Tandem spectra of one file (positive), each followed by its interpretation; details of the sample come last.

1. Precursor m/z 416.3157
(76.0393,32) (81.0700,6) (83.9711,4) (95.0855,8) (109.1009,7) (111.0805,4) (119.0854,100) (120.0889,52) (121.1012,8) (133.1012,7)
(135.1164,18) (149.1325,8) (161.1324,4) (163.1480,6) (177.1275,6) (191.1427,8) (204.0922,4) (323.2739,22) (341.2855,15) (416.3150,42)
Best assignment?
[M+H-H2O]+ of C26H43NO4, probably Glycolithocholic acid, CC(CCC(=O)NCC(=O)O)C1CCC2C3CCC4CC(O)CCC4(C)C3CCC12C. Confidence 0.83. It comes off at 5.6 min.
Possible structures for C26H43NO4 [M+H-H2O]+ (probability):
Glycolithocholic acid, CC(CCC(=O)NCC(=O)O)C1CCC2C3CCC4CC(O)CCC4(C)C3CCC12C (0.83)
something else (0.17)
Annotated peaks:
76.0393 C2H6NO2+
81.0700 C6H9+
95.0855 C7H11+
109.1009 C8H13+
119.0854 C9H11+
121.1012 C9H13+
133.1012 C10H13+
135.1164 C10H15+
149.1325 C11H17+
161.1324 C12H17+
163.1480 C12H19+
177.1275 C12H17O+
191.1427 C13H19O+
323.2739 C24H35+
416.3150 C26H42NO3+ (precursor)

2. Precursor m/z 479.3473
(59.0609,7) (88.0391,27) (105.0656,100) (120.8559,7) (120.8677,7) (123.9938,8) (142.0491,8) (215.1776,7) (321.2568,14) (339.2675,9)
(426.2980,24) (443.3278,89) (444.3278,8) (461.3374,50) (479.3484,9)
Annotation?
Likely formula C27H46N2O5 ([M+H]+, ion C27H47N2O5+). Confidence 0.79. It comes off at 4.5 min.
Annotated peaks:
59.0609 C2H7N2+
88.0391 C3H6NO2+
105.0656 C3H9N2O2+
142.0491 C6H8NO3+
321.2568 C24H33+
339.2675 C24H35O+
461.3374 C27H45N2O4+
479.3484 C27H47N2O5+ (precursor)

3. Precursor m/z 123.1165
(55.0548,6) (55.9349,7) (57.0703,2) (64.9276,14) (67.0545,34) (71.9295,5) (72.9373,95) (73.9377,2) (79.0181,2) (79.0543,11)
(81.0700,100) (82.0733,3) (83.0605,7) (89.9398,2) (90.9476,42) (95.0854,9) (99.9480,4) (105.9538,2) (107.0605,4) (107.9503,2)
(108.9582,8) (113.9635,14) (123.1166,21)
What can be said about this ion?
The ion is C9H15+. A better scan would help confirm this. It comes off at 7.2 min.

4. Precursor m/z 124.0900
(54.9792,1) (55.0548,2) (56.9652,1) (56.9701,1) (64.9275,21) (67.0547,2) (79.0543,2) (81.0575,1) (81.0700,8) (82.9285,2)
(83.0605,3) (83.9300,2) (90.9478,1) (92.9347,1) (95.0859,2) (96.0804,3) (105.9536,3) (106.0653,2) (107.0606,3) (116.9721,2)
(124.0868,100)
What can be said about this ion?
Small ions: 95.0859 C7H11+, 81.0700 C6H9+, 79.0543 C6H7+. It comes off at 3.5 min.

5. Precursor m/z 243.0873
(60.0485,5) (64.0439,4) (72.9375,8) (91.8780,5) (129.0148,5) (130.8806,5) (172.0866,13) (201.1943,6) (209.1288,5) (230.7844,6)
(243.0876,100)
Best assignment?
[M+H]+ of C12H10N4O2; best candidate, uncertain: lumichrome, Cc1cc2nc3[nH]c(=O)[nH]c(=O)c3nc2cc1C. It comes off at 3.2 min.

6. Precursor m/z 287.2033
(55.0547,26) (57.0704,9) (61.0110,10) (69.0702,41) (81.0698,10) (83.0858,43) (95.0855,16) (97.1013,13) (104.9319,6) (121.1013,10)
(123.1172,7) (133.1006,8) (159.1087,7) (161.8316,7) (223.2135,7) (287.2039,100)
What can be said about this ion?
Small ions: 97.1013 C7H13+, 95.0855 C7H11+, 83.0858 C6H11+, 81.0698 C6H9+, 69.0702 C5H9+. It comes off at 5.4 min.

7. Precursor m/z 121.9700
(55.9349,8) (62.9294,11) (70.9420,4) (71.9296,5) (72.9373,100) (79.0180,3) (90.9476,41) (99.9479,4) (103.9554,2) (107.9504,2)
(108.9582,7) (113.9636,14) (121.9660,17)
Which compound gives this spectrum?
Reads as inorganic or metal-containing ion. Confidence 0.80. It comes off at 12.0 min.

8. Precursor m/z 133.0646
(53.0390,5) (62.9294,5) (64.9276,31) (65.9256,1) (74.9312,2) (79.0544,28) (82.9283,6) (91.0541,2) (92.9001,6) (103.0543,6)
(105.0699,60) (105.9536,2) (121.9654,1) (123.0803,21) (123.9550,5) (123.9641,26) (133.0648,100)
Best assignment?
The ion is C9H9O+. It comes off at 5.9 min.

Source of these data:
Source: Homo sapiens
MS platform: Q Exactive
Study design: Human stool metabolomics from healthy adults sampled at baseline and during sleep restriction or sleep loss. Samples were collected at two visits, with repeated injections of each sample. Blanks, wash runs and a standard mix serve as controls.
Time: visit 1
Extract: ethanol-water (9:1)
Treatment: sleep restriction/sleep loss
Method: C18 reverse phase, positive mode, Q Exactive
Material: stool
Data set: ONR Primary - Stool
Tags: metabolomics, GNPS, Humans, Sleep
